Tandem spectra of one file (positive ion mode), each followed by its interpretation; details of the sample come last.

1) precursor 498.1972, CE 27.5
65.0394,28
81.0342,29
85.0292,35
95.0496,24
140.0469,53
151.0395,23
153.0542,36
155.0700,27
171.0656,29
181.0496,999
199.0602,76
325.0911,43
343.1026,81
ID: Tentatively COc1cc(C(=O)OCC2OC(OCCc3ccc(O)cc3)C(O)C(O)C2O)cc(OC)c1O or a related isomer (C23H28O11, [M+NH4]+). Likely class: Tannins.
Peak formulas, by exact mass: 343.1026 C15H19O9+ | 325.0911 C15H17O8+ | 199.0602 C9H11O5+ | 181.0496 C9H9O4+
Possible structures for C23H28O11 [M+NH4]+ (probability): 7% COc1cc(C(=O)OCC2OC(Oc3cc(C)c(O)cc3C)C(O)C(O)C2O)cc(OC)c1O | 3% COc1cc(C(=O)OCC2OC(OCCc3ccc(O)cc3)C(O)C(O)C2O)cc(OC)c1O | 90% not listed

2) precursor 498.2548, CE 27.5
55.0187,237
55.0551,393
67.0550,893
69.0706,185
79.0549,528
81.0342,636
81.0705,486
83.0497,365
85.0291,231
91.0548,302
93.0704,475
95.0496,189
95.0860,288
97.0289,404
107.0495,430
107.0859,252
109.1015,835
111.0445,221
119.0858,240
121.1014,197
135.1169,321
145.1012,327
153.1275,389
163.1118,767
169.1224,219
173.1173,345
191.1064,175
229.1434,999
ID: Ion C21H40NO12+, likely [M+NH4]+ of C21H36O12; structure open.
Peak formulas, by exact mass: 229.1434 C12H21O4+ | 191.1064 C12H15O2+ | 173.1173 C9H17O3+ | 169.1224 C10H17O2+ | 163.1118 C11H15O+ | 153.1275 C10H17O+ | 145.1012 C11H13+ | 135.1169 C10H15+ | 121.1014 C9H13+ | 119.0858 C9H11+ | 111.0445 C6H7O2+ | 109.1015 C8H13+ | 107.0859 C8H11+ | 107.0495 C7H7O+ | 97.0289 C5H5O2+ | 95.0860 C7H11+ | 95.0496 C6H7O+ | 93.0704 C7H9+ | 91.0548 C7H7+ | 85.0291 C4H5O2+ | 83.0497 C5H7O+ | 81.0705 C6H9+ | 81.0342 C5H5O+ | 79.0549 C6H7+ | 69.0706 C5H9+ | 67.0550 C5H7+ | 55.0551 C4H7+ | 55.0187 C3H3O+

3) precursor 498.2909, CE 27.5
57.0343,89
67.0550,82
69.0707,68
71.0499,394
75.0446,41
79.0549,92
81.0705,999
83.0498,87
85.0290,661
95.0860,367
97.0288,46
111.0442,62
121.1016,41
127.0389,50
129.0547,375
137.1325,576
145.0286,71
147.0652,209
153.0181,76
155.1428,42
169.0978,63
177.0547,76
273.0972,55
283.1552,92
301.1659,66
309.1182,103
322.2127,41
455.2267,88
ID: Tentatively CC(=CCCC(C)(C)O)CCOC1OC(COC2OC(C)C(O)C(O)C2O)C(O)C(O)C1O or a related isomer (C22H40O11, [M+NH4]+).
Peak formulas, by exact mass: 309.1182 C12H21O9+ | 273.0972 C12H17O7+ | 177.0547 C10H9O3+ | 155.1428 C10H19O+ | 153.0181 C7H5O4+ | 147.0652 C6H11O4+ | 145.0286 C9H5O2+ | 137.1325 C10H17+ | 129.0547 C6H9O3+ | 127.0389 C6H7O3+ | 121.1016 C9H13+ | 111.0442 C6H7O2+ | 97.0288 C5H5O2+ | 95.0860 C7H11+ | 85.0290 C4H5O2+ | 83.0498 C5H7O+ | 81.0705 C6H9+ | 79.0549 C6H7+ | 75.0446 C3H7O2+ | 71.0499 C4H7O+ | 69.0707 C5H9+ | 67.0550 C5H7+ | 57.0343 C3H5O+

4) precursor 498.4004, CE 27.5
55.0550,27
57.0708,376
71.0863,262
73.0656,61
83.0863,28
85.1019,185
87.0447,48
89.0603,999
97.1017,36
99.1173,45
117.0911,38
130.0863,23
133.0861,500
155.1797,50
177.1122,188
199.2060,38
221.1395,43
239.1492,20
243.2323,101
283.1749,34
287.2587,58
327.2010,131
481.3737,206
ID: Tentatively CCCCCCCCCCCOCCOCCOCCOCCOCCOCCOCCO or a related isomer (C25H52O8, [M+NH4]+).
Peak formulas, by exact mass: 481.3737 C25H53O8+ loss of NH3 | 327.2010 C14H31O8+ | 243.2323 C15H31O2+ | 221.1395 C10H21O5+ | 177.1122 C8H17O4+ | 155.1797 C11H23+ | 133.0861 C6H13O3+ | 99.1173 C7H15+ | 89.0603 C4H9O2+ | 87.0447 C4H7O2+ | 85.1019 C6H13+ | 73.0656 C4H9O+ | 71.0863 C5H11+ | 57.0708 C4H9+
Possible structures for C25H52O8 [M+NH4]+ (probability): 30% CCCCCCCCCCOCC(C)OCCOCCOCCOCCOCCOCCO | 12% CCCCCCCCCCCOCCOCCOCCOCCOCCOCCOCCO | 58% not listed

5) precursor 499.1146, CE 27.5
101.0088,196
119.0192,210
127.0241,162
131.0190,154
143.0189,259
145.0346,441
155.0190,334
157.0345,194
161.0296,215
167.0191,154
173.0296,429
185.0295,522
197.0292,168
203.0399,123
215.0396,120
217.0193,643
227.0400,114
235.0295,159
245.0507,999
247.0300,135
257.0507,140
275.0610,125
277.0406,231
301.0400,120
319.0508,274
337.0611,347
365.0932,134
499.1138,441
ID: Losses from the precursor: C6H10O5 to 337.0611, C6H12O6 to 319.0508. Formula candidates: C22H24N2NaO8S+ (score 0.21, explains 96%). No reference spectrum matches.

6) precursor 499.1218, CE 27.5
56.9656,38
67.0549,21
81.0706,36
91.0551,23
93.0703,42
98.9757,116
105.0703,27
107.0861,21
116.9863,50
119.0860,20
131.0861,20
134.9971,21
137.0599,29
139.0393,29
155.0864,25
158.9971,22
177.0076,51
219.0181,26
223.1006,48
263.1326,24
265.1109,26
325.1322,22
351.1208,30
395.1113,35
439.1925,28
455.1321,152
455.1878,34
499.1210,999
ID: Losses from the precursor: CO2 to 455.1321. Fragments with one fitting formula: 139.0393 C7H7O3+, 137.0599 C8H9O2+, 131.0861 C10H11+, 119.0860 C9H11+, 107.0861 C8H11+, 105.0703 C8H9+, 93.0703 C7H9+. No confident formula. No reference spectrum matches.

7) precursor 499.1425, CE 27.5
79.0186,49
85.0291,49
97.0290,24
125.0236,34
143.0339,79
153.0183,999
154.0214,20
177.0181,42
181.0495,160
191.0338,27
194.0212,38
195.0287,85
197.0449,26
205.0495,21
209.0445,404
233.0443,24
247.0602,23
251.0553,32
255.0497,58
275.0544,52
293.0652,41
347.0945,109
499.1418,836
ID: Formula candidates: C26H27O8S+ (score 0.81, explains 89%). Under C26H27O8S+: peaks explained: 347.0945 C18H19O5S+, 293.0652 C14H13O7+, 275.0544 C14H11O6+, 255.0497 C11H11O7+, 209.0445 C10H9O5+, 195.0287 C9H7O5+, 181.0495 C9H9O4+, 177.0181 C9H5O4+, 153.0183 C7H5O4+, 143.0339 C6H7O4+, 85.0291 C4H5O2+, 79.0186 C5H3O+. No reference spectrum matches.

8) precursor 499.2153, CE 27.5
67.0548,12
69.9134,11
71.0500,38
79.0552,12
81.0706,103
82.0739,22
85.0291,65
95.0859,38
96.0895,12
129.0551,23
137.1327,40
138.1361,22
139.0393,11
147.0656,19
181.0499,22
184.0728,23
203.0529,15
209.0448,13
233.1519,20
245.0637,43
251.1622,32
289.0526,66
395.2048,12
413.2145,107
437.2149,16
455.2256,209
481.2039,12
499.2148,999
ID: Tentative composition C22H36NaO11+.
Peak formulas, by exact mass: 499.2148 C22H36NaO11+ precursor | 481.2039 C22H34NaO10+ loss of H2O | 455.2256 C21H36NaO9+ loss of CO2 | 437.2149 C21H34NaO8+ loss of CH2O3 | 413.2145 C19H34NaO8+ loss of C3H2O3 | 395.2048 C19H32NaO7+ | 289.0526 C9H14NaO9+ | 251.1622 C13H24NaO3+ | 245.0637 C8H14NaO7+ | 233.1519 C13H22NaO2+ | 209.0448 C10H9O5+ | 203.0529 C6H12NaO6+ | 184.0728 C9H12O4+• | 181.0499 C9H9O4+ | 147.0656 C6H11O4+ | 139.0393 C7H7O3+ | 137.1327 C10H17+ | 129.0551 C6H9O3+ | 95.0859 C7H11+ | 85.0291 C4H5O2+ | 81.0706 C6H9+ | 79.0552 C6H7+ | 71.0500 C4H7O+ | 67.0548 C5H7+

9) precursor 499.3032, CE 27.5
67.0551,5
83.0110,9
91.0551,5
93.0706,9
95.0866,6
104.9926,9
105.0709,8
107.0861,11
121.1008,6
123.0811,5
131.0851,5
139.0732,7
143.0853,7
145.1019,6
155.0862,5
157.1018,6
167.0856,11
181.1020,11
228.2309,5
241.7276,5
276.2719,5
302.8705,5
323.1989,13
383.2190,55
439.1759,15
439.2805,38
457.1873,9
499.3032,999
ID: Ion C28H44NaO6+, likely [M+Na]+ of C28H44O6; structure open.
Peak formulas, by exact mass: 499.3032 C28H44NaO6+ precursor | 383.2190 C22H32NaO4+ | 323.1989 C20H28NaO2+ | 181.1020 C14H13+ | 167.0856 C13H11+ | 157.1018 C12H13+ | 155.0862 C12H11+ | 145.1019 C11H13+ | 143.0853 C11H11+ | 139.0732 C6H12NaO2+ | 131.0851 C10H11+ | 123.0811 C8H11O+ | 121.1008 C9H13+ | 107.0861 C8H11+ | 105.0709 C8H9+ | 95.0866 C7H11+ | 93.0706 C7H9+ | 91.0551 C7H7+ | 83.0110 C2H4NaO2+ | 67.0551 C5H7+

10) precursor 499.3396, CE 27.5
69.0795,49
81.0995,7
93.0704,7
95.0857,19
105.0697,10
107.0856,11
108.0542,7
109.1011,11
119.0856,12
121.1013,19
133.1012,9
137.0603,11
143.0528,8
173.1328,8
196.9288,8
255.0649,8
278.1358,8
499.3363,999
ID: Fragments with one fitting formula: 173.1328 C13H17+, 137.0603 C8H9O2+, 133.1012 C10H13+, 121.1013 C9H13+, 119.0856 C9H11+, 109.1011 C8H13+, 107.0856 C8H11+, 105.0697 C8H9+, 95.0857 C7H11+, 93.0704 C7H9+. No confident formula. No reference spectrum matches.

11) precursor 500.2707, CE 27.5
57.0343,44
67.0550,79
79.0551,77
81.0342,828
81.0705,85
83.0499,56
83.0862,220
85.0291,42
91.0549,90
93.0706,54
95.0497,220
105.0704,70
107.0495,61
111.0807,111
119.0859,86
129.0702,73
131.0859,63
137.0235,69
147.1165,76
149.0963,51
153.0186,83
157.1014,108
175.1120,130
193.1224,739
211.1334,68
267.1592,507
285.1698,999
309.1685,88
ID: Ion C21H42NO12+, likely [M+NH4]+ of C21H38O12; structure open.
Peak formulas, by exact mass: 267.1592 C15H23O4+ | 211.1334 C12H19O3+ | 193.1224 C12H17O2+ | 175.1120 C12H15O+ | 157.1014 C12H13+ | 153.0186 C7H5O4+ | 149.0963 C10H13O+ | 147.1165 C11H15+ | 137.0235 C7H5O3+ | 131.0859 C10H11+ | 129.0702 C10H9+ | 119.0859 C9H11+ | 111.0807 C7H11O+ | 107.0495 C7H7O+ | 105.0704 C8H9+ | 95.0497 C6H7O+ | 93.0706 C7H9+ | 91.0549 C7H7+ | 85.0291 C4H5O2+ | 83.0862 C6H11+ | 83.0499 C5H7O+ | 81.0705 C6H9+ | 81.0342 C5H5O+ | 79.0551 C6H7+ | 67.0550 C5H7+ | 57.0343 C3H5O+

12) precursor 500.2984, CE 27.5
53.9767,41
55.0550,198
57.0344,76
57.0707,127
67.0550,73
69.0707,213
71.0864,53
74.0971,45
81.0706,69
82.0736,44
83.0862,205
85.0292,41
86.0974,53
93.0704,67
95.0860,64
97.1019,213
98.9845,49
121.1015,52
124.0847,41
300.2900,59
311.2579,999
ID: Probably LPG 16:1, C22H43O9P, as [M+NH4]+.
Peak formulas, by exact mass: 311.2579 C19H35O3+ | 300.2900 C18H38NO2+ | 121.1015 C9H13+ | 98.9845 H4O4P+ | 97.1019 C7H13+ | 95.0860 C7H11+ | 93.0704 C7H9+ | 85.0292 C4H5O2+ | 83.0862 C6H11+ | 81.0706 C6H9+ | 71.0864 C5H11+ | 69.0707 C5H9+ | 67.0550 C5H7+ | 57.0707 C4H9+ | 57.0344 C3H5O+ | 55.0550 C4H7+

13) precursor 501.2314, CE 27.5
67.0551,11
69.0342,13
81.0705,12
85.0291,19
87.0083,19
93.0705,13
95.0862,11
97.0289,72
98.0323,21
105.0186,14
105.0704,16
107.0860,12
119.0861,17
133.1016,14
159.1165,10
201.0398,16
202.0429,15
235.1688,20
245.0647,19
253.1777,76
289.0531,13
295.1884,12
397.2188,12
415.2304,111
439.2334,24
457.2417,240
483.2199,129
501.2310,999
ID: Losses from the precursor: H2O to 483.2199, CO2 to 457.2417, C3H2O3 to 415.2304. Fragments with one fitting formula: 133.1016 C10H13+, 119.0861 C9H11+, 107.0860 C8H11+, 105.0704 C8H9+, 105.0186 C3H5O4+, 97.0289 C5H5O2+, 93.0705 C7H9+. No confident formula. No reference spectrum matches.

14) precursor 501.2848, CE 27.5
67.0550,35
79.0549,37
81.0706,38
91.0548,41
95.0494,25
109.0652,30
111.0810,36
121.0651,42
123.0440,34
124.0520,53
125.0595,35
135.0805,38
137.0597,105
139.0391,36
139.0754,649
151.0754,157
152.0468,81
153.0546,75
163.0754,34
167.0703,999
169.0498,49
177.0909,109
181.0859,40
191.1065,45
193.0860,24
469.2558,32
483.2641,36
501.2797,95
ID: Ion C29H41O7+, likely [M+H]+ of C29H40O7; structure open.
Peak formulas, by exact mass: 501.2797 C29H41O7+ precursor | 191.1065 C12H15O2+ | 181.0859 C10H13O3+ | 177.0909 C11H13O2+ | 169.0498 C8H9O4+ | 167.0703 C9H11O3+ | 153.0546 C8H9O3+ | 151.0754 C9H11O2+ | 139.0754 C8H11O2+ | 137.0597 C8H9O2+ | 121.0651 C8H9O+ | 91.0548 C7H7+

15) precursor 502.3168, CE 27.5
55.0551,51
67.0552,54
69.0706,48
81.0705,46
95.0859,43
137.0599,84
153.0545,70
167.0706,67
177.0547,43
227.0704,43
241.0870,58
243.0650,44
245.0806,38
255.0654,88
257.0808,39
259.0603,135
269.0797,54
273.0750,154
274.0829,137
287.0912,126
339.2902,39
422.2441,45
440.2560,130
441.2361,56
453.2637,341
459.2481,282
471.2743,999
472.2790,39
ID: Tentative composition C29H44NO6+.
Peak formulas, by exact mass: 471.2743 C28H39O6+ loss of CH5N | 453.2637 C28H37O5+ loss of CH7NO | 440.2560 C27H36O5+• | 287.0912 C16H15O5+ | 274.0829 C15H14O5+• | 273.0750 C15H13O5+ | 259.0603 C14H11O5+ | 255.0654 C15H11O4+ | 243.0650 C14H11O4+ | 241.0870 C15H13O3+ | 227.0704 C14H11O3+ | 177.0547 C10H9O3+ | 167.0706 C9H11O3+ | 153.0545 C8H9O3+ | 137.0599 C8H9O2+ | 95.0859 C7H11+ | 81.0705 C6H9+ | 69.0706 C5H9+ | 67.0552 C5H7+ | 55.0551 C4H7+

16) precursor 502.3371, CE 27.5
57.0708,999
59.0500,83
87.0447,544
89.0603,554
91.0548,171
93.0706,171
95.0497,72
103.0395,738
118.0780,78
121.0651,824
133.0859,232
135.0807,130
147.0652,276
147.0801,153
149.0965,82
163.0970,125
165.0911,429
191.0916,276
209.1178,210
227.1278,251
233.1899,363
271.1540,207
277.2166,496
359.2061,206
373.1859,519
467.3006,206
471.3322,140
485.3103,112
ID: [M+NH4]+ of C26H44O8; best candidate, uncertain: CC(C)(C)CC(C)(C)c1ccc(OCCOCCOCCOCCOCCOCC(=O)O)cc1.
Peak formulas, by exact mass: 485.3103 C26H45O8+ loss of NH3 | 467.3006 C26H43O7+ loss of H2O + NH3 | 373.1859 C18H29O8+ | 359.2061 C18H31O7+ | 277.2166 C18H29O2+ | 271.1540 C14H23O5+ | 233.1899 C16H25O+ | 227.1278 C12H19O4+ | 209.1178 C12H17O3+ | 191.0916 C8H15O5+ | 165.0911 C10H13O2+ | 163.0970 C7H15O4+ | 149.0965 C10H13O+ | 147.0801 C10H11O+ | 147.0652 C6H11O4+ | 135.0807 C9H11O+ | 133.0859 C6H13O3+ | 121.0651 C8H9O+ | 103.0395 C4H7O3+ | 95.0497 C6H7O+ | 93.0706 C7H9+ | 91.0548 C7H7+ | 89.0603 C4H9O2+ | 87.0447 C4H7O2+ | 59.0500 C3H7O+ | 57.0708 C4H9+
Possible structures for C26H44O8 [M+NH4]+ (probability): 51% CC(C)(C)CC(C)(C)c1ccc(OCCOCCOCCOCCOCCOCC(=O)O)cc1 | 12% CCCCCCCCc1ccc(OCCOCCOCCOCCOCCOCC(=O)O)cc1 | 3% CCCCCC(C)(C)c1ccc(OCCOCCOCCOCCOCCOCC(=O)O)cc1 | 34% not listed

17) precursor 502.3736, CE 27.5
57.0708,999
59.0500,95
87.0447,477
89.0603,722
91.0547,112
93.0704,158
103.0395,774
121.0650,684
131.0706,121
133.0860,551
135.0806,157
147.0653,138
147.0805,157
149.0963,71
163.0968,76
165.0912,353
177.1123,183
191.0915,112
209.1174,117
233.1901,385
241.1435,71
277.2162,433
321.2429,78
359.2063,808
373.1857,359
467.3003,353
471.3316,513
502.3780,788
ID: Losses from the precursor: CH5N to 471.3316. Fragments with one fitting formula: 165.0912 C10H13O2+, 163.0968 C7H15O4+, 149.0963 C10H13O+, 147.0653 C6H11O4+, 135.0806 C9H11O+, 133.0860 C6H13O3+, 131.0706 C6H11O3+, 121.0650 C8H9O+, 103.0395 C4H7O3+, 93.0704 C7H9+, 91.0547 C7H7+, 89.0603 C4H9O2+. Often a marker: 133.0860 (polyethylene glycol unit), 89.0603 (polyethylene glycol unit); isomers are possible. No confident formula. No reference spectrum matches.

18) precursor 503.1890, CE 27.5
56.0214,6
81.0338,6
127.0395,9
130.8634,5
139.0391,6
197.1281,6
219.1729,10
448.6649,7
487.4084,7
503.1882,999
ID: Tentative composition C24H32NaO10+.
Peak formulas, by exact mass: 503.1882 C24H32NaO10+ precursor | 219.1729 C13H24NaO+ | 139.0391 C7H7O3+ | 127.0395 C6H7O3+ | 81.0338 C5H5O+
Possible structures for C24H32O10 [M+Na]+ (probability): 46% CCCCc1ccc(OC2OC(COC(C)=O)C(OC(C)=O)C(OC(C)=O)C2OC(C)=O)cc1 | 7% CC(=O)OCC1OC(Oc2cc(C)ccc2C(C)C)C(OC(C)=O)C(OC(C)=O)C1OC(C)=O | 4% CC(=O)OCC1OC(Oc2ccc(C(C)(C)C)cc2)C(OC(C)=O)C(OC(C)=O)C1OC(C)=O | 43% not listed

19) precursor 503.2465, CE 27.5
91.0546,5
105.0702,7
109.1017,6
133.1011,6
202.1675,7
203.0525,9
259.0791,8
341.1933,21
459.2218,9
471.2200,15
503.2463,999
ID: Tentative composition C22H40NaO11+.
Peak formulas, by exact mass: 503.2463 C22H40NaO11+ precursor | 471.2200 C21H36NaO10+ loss of CH4O | 341.1933 C16H30NaO6+ | 259.0791 C9H16NaO7+ | 203.0525 C6H12NaO6+ | 133.1011 C10H13+ | 109.1017 C8H13+ | 105.0702 C8H9+ | 91.0546 C7H7+
Possible structures for C22H40O11 [M+Na]+ (probability): 13% CCCCCCCCCCOC1OC(CO)C(OC2OC(CO)C(O)C(O)C2O)=C(O)C1O | 87% not listed

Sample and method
Organism listed for the study: Ardisia japonica
Instrument: Q Exactive
Dataset: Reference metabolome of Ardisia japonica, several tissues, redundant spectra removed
